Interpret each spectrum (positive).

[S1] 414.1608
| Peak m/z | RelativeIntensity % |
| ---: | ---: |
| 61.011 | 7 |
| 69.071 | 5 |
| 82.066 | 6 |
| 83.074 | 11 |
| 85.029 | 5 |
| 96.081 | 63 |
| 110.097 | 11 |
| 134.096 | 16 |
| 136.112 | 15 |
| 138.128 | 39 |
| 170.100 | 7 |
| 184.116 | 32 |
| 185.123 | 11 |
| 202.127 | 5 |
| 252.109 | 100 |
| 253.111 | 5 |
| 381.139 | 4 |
Precursor loses C6H10O5 to 252.109. Fragment formulas: 138.128 C9H16N+, 96.081 C6H10N+. Ion C16H32NO7S2+, likely [M+H]+ of C16H31NO7S2; structure open. Retention 5.3 min.
Candidates for C16H31NO7S2 [M+H]+, with the chance of each: CS(=O)CCCCCCCCC(=NO)SC1OC(CO)C(O)C(O)C1O 15%; other 85%

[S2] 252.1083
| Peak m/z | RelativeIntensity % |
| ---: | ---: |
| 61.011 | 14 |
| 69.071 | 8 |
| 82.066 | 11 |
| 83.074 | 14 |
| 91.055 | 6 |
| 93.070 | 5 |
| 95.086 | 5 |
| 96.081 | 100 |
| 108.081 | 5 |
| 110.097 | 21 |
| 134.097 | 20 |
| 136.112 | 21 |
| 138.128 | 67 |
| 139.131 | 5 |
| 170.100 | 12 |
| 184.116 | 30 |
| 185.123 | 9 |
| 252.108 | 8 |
Low-mass fragments fit 82.066 C5H8N+. Tentative formulas, best first: C10H22NO2S2+ (79% of fragment height). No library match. Retention 5.3 min.

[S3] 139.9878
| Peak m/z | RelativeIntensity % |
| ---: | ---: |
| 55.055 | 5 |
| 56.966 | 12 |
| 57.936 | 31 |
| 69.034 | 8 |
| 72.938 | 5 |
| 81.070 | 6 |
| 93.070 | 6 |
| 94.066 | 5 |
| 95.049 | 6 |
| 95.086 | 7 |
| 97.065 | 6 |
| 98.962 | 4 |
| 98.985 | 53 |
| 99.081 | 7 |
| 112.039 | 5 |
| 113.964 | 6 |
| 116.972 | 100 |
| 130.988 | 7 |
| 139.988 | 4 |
No formula scored well. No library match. Retention 5.4 min.

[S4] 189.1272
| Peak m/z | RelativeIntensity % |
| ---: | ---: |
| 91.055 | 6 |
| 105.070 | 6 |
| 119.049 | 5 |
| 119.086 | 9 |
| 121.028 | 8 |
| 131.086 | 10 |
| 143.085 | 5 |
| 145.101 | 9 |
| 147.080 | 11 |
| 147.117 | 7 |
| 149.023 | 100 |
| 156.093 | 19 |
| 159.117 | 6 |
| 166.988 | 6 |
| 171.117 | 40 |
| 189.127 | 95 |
Precursor loses H2O to 171.117, C3H6 to 147.080. Main product ions: 171.117 C13H15+, 147.080 C10H11O+, 131.086 C10H11+. Ion formula C13H17O+; adduct and structure open. Retention 5.4 min.

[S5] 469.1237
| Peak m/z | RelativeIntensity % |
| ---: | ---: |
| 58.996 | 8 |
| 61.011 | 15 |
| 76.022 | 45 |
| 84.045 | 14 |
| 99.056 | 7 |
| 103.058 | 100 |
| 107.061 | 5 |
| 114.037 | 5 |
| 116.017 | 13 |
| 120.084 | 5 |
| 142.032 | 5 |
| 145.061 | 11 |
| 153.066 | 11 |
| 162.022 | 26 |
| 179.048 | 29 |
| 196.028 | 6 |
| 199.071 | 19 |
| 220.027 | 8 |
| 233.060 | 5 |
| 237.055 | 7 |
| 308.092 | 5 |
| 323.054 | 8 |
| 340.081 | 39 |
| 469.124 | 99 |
Precursor loses C5H7NO3 to 340.081. Peaks explained: 340.081 C11H22N3O3S3+, 179.048 C5H11N2O3S+, 103.058 C5H11S+, 76.022 C2H6NS+. Ion C16H29N4O6S3+, likely [M+H]+ of C16H28N4O6S3; structure open. Retention 5.4 min.

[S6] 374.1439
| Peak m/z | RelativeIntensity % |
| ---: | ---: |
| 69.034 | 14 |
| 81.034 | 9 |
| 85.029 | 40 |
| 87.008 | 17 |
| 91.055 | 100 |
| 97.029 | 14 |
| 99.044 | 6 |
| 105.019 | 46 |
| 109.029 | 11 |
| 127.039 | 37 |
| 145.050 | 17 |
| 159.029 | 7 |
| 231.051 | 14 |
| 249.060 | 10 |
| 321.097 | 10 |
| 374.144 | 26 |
[M+NH4]+ of C16H20O9; a weak lead is O=C(O)CC(=O)OCC1OC(OCc2ccccc2)C(O)C(O)C1O or something close to it. Retention 5.5 min.
Candidates for C16H20O9 [M+NH4]+, with the chance of each: O=C(O)CC(=O)OCC1OC(OCc2ccccc2)C(O)C(O)C1O 55%; other 45%

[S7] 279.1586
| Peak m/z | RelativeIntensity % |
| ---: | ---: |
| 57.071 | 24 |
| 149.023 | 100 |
Ion C16H23O4+, likely [M+H]+ of C16H22O4; structure open. Retention 5.5 min.
Candidates for C16H22O4 [M+H]+, with the chance of each: Dibutyl phthalate, CCCCOC(=O)c1ccccc1C(=O)OCCCC 30%; Diisobutyl phthalate, CC(C)COC(=O)c1ccccc1C(=O)OCC(C)C 11%; other 59%

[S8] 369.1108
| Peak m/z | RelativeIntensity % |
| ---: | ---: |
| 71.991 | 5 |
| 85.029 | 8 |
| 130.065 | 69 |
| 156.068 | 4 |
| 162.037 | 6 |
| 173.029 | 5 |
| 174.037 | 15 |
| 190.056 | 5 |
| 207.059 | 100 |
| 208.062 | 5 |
Precursor loses C6H10O5 to 207.059. [M+H]+ of C16H20N2O6S, probably 3-Indolylmethyldesulfoglucosinolate, OCC1OC(SC(Cc2c[nH]c3ccccc23)=NO)C(O)C(O)C1O. Retention 5.5 min.
Candidates for C16H20N2O6S [M+H]+, with the chance of each: 3-Indolylmethyldesulfoglucosinolate, OCC1OC(SC(Cc2c[nH]c3ccccc23)=NO)C(O)C(O)C1O 78%; other 22%

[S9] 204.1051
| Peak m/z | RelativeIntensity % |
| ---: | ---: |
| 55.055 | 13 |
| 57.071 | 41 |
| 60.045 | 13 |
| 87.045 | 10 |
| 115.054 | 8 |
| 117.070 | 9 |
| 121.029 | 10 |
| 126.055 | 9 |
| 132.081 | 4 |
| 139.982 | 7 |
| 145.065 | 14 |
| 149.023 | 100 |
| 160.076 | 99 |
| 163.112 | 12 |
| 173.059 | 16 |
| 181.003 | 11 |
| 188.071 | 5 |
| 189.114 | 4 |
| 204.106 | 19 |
Tentative composition C9H18NO2S+. This spectrum alone may not be enough to confirm it. Much of the strong signal is not assigned to this ion. Retention 5.5 min.

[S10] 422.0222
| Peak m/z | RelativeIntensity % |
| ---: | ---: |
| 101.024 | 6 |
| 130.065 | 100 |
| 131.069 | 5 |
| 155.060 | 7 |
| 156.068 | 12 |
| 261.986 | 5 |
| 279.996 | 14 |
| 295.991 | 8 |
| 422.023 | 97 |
Low-mass fragments fit 130.065 C9H8N+, 101.024 C4H5O3+. Commonly read as 130.065 (indole methylene), though other structures fit. No formula scored well. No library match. Retention 5.5 min.

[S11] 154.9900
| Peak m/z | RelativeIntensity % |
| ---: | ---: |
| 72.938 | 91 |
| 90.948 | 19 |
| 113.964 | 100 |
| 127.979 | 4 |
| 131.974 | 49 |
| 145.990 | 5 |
Likely inorganic or metal-containing ion. Retention 5.6 min.

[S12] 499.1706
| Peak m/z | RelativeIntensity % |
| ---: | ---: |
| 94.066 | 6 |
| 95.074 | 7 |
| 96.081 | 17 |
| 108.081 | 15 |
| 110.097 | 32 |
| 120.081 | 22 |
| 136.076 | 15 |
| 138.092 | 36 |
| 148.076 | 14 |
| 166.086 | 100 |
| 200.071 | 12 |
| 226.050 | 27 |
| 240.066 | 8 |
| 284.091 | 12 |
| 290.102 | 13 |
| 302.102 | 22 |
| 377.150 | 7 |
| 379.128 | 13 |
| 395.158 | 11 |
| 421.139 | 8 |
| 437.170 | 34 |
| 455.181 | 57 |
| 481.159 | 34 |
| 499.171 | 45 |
Low-mass fragments fit 138.092 C8H12NO+, 136.076 C8H10NO+, 120.081 C8H10N+, 110.097 C7H12N+, 96.081 C6H10N+. Commonly read as 120.081 (phenylalanine immonium), though other structures fit. No formula scored well. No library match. Retention 5.6 min.

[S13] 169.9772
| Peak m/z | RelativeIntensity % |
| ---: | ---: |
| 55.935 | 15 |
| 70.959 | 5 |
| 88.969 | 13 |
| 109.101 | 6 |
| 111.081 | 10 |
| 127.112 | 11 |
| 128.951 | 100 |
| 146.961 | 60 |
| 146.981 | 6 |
Likely inorganic or metal-containing ion. Retention 5.7 min.

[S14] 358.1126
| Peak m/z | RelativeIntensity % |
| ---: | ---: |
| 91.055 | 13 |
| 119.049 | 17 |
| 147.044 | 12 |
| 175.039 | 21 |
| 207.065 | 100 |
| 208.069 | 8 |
Peaks explained: 207.065 C11H11O4+, 175.039 C10H7O3+, 119.049 C8H7O+. [M+NH4]+ of C15H16O9; best candidate, uncertain: Sinapoyl malate, COc1cc(C=CC(=O)OC(CC(=O)O)C(=O)O)cc(OC)c1O. Retention 5.7 min.
Candidates, with the chance of each: Sinapoyl malate, COc1cc(C=CC(=O)OC(CC(=O)O)C(=O)O)cc(OC)c1O as [M+NH4]+ 53%; COc1cc(C=CC(=O)OCCOCCO[N+](=O)[O-])cc(OC)c1O as [M+H]+ (in silico) 4%; other 43%

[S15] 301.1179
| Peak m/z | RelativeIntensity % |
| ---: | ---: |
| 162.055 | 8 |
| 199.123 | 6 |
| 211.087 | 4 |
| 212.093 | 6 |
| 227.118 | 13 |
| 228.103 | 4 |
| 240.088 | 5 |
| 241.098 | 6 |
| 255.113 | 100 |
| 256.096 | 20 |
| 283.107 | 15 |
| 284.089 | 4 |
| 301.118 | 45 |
Precursor loses CH2O2 to 255.113, C2H2O3 to 227.118. Ion C16H17N2O4+, likely [M+H]+ of C16H16N2O4; structure open. Retention 5.8 min.
Candidates for C16H16N2O4 [M+H]+, with the chance of each: C=CC1=C(C)C(=CC2=C(C)C(=CCC(=O)O)C(=O)N2)NC1=O (in silico) 5%; C=CC1=C(C)C(=O)NC1=CC1=C(C)C(=CCC(=O)O)C(=O)N1 (in silico) 5%; other 90%

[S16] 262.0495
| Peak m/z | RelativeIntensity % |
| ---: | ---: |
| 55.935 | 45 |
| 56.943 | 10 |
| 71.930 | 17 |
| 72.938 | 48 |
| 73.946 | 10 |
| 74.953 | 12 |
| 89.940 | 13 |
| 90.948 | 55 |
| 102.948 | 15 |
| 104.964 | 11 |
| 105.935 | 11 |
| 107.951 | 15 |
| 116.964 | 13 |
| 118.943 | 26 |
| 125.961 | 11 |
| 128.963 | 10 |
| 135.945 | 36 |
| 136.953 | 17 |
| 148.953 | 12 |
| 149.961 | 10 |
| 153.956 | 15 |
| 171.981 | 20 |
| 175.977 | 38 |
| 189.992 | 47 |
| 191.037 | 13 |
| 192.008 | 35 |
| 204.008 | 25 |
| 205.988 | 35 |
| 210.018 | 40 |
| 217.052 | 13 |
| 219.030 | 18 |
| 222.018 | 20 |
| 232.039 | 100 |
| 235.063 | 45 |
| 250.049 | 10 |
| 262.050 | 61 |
Likely inorganic or metal-containing ion. Retention 5.9 min.

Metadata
Run type: pooled QC
Data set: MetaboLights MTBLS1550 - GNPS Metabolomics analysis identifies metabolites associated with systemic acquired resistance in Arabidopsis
Keywords: GNPS Metabolomics MetaboLights
MassIVE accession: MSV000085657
